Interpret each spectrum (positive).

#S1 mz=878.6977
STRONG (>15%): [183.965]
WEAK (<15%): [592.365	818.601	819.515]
Probably PC O-44:5, C52H96NO7P, as [M+H]+. A better scan would help confirm this. Estimated probability 0.73. It comes off at 24.0 min.
Peaks: 183.965 C2H3NO7P+

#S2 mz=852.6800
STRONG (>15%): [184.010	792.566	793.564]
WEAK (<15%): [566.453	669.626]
Best ion formula, uncertain: C50H95NO7P+. A better scan would help confirm this. Some main peaks are unassigned, so the spectrum may be mixed. It comes off at 24.1 min.

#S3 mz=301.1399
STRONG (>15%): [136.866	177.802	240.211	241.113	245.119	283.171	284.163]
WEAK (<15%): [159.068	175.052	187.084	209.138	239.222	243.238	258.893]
Composition C16H22NaO4+; not identified further. Another ion of the same compound would help confirm this. It comes off at 24.1 min.

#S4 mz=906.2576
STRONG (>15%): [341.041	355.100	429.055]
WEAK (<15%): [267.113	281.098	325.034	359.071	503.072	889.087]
Likely siloxane background ion. A better scan would help confirm this. Estimated probability 0.93. It comes off at 24.1 min.

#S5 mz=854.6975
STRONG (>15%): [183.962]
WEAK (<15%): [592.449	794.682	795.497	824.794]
Best ion formula, uncertain: C50H97NO7P+. A better scan would help confirm this. It comes off at 24.1 min.

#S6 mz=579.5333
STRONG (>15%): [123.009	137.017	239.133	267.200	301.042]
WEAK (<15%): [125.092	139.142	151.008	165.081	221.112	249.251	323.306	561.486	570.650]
Composition C37H71O4+; not identified further. A better scan would help confirm this. It comes off at 24.1 min.

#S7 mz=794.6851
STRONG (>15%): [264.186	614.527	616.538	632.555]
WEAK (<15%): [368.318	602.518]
Composition C48H92NO7+; not identified further. A better scan would help confirm this. It comes off at 24.4 min.

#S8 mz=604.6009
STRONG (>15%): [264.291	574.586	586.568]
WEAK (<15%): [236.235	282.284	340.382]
Best ion formula, uncertain: C40H78NO2+. A better scan would help confirm this. It comes off at 24.4 min.

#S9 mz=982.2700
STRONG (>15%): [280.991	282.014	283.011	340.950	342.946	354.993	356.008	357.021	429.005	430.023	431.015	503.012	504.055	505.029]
Likely siloxane background ion. A better scan would help confirm this. Estimated probability 0.93. It comes off at 24.5 min.

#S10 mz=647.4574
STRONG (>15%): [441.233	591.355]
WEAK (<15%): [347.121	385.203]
Best ion formula, uncertain: C42H64O3P+. A better scan would help confirm this. It comes off at 24.5 min.

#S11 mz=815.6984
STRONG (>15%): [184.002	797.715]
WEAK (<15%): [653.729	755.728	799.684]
Composition C47H96N2O6P+; not identified further. A better scan would help confirm this. It comes off at 24.6 min.

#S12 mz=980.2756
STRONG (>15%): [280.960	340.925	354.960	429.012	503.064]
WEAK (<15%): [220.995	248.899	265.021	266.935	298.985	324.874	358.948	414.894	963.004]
Likely siloxane background ion. A better scan would help confirm this. Estimated probability 0.93. It comes off at 24.6 min.

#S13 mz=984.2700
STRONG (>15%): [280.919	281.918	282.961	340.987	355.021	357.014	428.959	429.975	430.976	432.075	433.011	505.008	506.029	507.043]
Likely siloxane background ion. A better scan would help confirm this. Estimated probability 0.93. It comes off at 24.7 min.

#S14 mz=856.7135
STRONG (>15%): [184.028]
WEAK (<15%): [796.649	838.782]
Best ion formula, uncertain: C50H99NO7P+. A better scan would help confirm this. Estimated probability 0.79. It comes off at 24.7 min.
Peaks: 184.028 C8H9O3P+•

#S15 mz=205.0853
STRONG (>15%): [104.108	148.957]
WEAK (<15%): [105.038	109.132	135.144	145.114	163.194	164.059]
Best ion formula, uncertain: C12H13O3+. A better scan would help confirm this. Some main peaks are unassigned, so the spectrum may be mixed. It comes off at 24.7 min.

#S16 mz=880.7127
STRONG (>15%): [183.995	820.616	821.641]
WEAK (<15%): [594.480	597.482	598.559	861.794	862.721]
Best ion formula, uncertain: C52H99NO7P+. A better scan would help confirm this. It comes off at 24.8 min.

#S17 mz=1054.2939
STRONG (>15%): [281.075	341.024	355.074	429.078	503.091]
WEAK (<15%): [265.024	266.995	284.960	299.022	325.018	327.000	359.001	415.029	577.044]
Likely siloxane background ion. A better scan would help confirm this. Estimated probability 0.93. It comes off at 24.9 min.

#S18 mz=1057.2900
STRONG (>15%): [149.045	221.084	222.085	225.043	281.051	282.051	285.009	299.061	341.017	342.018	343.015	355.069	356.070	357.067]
Small ions: 149.045 C5H9O5+. It comes off at 24.9 min.

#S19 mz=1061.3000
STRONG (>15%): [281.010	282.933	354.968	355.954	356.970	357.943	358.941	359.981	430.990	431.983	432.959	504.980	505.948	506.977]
Likely siloxane background ion. A better scan would help confirm this. Estimated probability 0.93. It comes off at 25.0 min.

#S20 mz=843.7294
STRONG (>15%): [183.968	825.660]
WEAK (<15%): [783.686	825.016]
Best ion formula, uncertain: C49H100N2O6P+. A better scan would help confirm this. It comes off at 25.1 min.

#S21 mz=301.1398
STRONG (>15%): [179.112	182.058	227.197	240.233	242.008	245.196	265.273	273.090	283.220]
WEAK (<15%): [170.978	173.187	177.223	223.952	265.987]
Composition C16H22NaO4+; not identified further. Another ion of the same compound would help confirm this. It comes off at 25.2 min.

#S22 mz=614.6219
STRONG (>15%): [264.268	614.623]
A weak lead: Cer 42:1;O2, C42H83NO3, [M+H-2H2O]+. Estimated probability 0.59. It comes off at 25.3 min.
Peaks: 614.623 C42H80NO+ (precursor); 264.268 C18H34N+

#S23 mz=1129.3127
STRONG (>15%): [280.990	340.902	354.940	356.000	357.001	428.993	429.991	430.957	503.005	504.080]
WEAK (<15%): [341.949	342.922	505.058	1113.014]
Likely siloxane background ion. A better scan would help confirm this. Estimated probability 0.93. It comes off at 25.4 min.

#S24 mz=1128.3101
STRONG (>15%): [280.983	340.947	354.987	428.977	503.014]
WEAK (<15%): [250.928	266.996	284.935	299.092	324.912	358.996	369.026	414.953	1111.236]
Likely siloxane background ion. A better scan would help confirm this. Estimated probability 0.93. It comes off at 25.4 min.

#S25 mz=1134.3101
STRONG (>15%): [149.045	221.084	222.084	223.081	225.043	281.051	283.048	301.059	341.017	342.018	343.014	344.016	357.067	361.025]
Small ions: 149.045 C5H9O5+. It comes off at 25.4 min.

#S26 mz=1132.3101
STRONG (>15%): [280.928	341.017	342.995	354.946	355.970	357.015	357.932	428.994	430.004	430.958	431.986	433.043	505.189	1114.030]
Likely siloxane background ion. A better scan would help confirm this. Estimated probability 0.93. It comes off at 25.5 min.

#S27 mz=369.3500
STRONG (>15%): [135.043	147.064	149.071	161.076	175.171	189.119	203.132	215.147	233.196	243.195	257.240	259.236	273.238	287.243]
Composition C27H45+; not identified further. A better scan would help confirm this. Some main peaks are unassigned, so the spectrum may be mixed. It comes off at 25.6 min.

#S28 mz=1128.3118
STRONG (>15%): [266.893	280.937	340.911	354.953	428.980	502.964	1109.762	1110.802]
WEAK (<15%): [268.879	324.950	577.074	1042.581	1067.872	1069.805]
Likely siloxane background ion. A better scan would help confirm this. Estimated probability 0.93. It comes off at 25.7 min.

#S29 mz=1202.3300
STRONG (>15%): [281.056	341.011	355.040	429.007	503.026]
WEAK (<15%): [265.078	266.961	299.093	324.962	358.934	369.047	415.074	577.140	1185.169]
Likely siloxane background ion. A better scan would help confirm this. Estimated probability 0.93. It comes off at 25.8 min.

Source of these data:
Organism: Homo sapiens
Mass spectrometer: LTQ Velos ETD
Material: blood plasma
Method: LC-MS/MS lipidomics, positive mode
Clinical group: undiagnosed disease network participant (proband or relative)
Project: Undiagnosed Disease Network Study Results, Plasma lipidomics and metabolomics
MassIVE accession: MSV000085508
